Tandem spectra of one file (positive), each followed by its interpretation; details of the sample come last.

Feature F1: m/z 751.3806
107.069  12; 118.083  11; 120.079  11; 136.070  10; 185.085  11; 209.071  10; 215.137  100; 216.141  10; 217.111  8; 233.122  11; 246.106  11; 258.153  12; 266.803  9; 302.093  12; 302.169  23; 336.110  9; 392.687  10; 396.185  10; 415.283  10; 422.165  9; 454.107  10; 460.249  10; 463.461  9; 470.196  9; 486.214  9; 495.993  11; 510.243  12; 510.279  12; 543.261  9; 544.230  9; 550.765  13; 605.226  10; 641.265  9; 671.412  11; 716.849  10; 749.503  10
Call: Losses from the precursor: HPO3 to 671.412. By mass alone: 107.069 C4H11O3+. Retention time: 247 s.

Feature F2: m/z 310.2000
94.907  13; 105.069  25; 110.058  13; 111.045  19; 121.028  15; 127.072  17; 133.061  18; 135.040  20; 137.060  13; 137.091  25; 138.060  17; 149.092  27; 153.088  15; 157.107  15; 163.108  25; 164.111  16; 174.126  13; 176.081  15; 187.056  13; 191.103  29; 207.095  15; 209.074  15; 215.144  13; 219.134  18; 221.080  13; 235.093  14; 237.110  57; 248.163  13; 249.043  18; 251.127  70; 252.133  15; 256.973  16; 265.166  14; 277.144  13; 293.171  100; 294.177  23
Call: Best ion formula, uncertain: C17H28NO4+. This spectrum alone may not be enough to confirm it. Retention time: 429 s.

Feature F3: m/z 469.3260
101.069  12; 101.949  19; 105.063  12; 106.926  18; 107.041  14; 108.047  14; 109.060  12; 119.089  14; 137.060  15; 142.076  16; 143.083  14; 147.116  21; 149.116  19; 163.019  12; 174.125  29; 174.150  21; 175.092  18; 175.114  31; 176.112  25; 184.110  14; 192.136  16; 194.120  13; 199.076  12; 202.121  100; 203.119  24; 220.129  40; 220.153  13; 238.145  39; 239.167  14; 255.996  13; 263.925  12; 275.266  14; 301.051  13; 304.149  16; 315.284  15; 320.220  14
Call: By mass alone: 149.116 C7H17O3+, 147.116 C11H15+, 101.069 C4H9N2O+. Retention time: 489 s.

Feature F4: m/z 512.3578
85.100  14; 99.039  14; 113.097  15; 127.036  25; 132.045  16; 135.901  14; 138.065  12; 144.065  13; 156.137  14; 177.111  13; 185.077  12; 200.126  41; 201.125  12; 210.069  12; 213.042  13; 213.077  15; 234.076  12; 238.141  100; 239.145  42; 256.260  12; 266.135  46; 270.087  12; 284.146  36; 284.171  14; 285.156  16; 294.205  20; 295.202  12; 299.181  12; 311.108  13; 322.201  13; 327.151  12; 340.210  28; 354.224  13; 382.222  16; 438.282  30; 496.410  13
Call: Best ion formula, uncertain: C28H50NO7+. Confidence 0.60. Retention time: 512 s.
Peak assignments: 85.100: C6H13+; 113.097: C7H13O+; 132.045: C8H6NO+; 144.065: C6H10NO3+; 156.137: C9H18NO+; 200.126: C10H18NO3+; 213.077: C10H13O5+; 234.076: C12H12NO4+; 238.141: C13H20NO3+; 284.146: C14H22NO5+; 284.171: C11H26NO7+; 294.205: C17H28NO3+; 322.201: C18H28NO4+; 340.210: C18H30NO5+; 354.224: C19H32NO5+; 382.222: C20H32NO6+; 438.282: C24H40NO6+ loss of C4H10O

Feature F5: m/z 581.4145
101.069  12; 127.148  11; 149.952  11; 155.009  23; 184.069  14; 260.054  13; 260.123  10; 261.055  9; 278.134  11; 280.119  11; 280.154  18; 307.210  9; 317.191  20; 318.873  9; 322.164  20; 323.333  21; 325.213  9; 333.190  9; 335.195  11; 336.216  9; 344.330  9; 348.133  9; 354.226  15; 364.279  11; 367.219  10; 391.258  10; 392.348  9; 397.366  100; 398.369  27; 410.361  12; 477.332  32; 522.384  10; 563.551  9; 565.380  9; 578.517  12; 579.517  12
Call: By mass alone: 127.148 C9H19+. Retention time: 528 s.

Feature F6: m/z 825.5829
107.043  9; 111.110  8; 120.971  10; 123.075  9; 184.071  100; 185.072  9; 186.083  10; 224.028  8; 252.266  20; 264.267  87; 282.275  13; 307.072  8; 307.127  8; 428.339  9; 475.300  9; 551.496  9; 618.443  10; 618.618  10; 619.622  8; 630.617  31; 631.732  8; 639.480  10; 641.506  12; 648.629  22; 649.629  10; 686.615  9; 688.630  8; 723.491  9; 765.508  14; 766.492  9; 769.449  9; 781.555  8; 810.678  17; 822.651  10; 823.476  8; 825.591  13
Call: Best ion formula, uncertain: C44H84NNaO9P+. What was isolated is the M+1 isotope of that ion. Confidence 0.57. Retention time: 547 s.

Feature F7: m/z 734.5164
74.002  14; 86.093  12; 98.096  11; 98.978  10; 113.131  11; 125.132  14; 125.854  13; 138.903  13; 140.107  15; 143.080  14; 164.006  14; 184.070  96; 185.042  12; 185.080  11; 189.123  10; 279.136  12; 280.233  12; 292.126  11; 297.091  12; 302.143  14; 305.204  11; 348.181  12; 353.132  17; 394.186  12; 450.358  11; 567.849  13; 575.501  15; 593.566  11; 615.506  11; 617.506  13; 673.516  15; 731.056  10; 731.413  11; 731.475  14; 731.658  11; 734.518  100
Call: By mass alone: 125.132 C9H17+, 98.096 C6H12N+. Retention time: 646 s.

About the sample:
Organism listed for the study: Homo sapiens
Instrument: maXis
Preparation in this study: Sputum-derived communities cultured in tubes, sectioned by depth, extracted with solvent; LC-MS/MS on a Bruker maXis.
Treatment: tobramycin
Material: sputum culture section
Dataset: 3D WinCF Tubes
Tags: cystic fibrosis
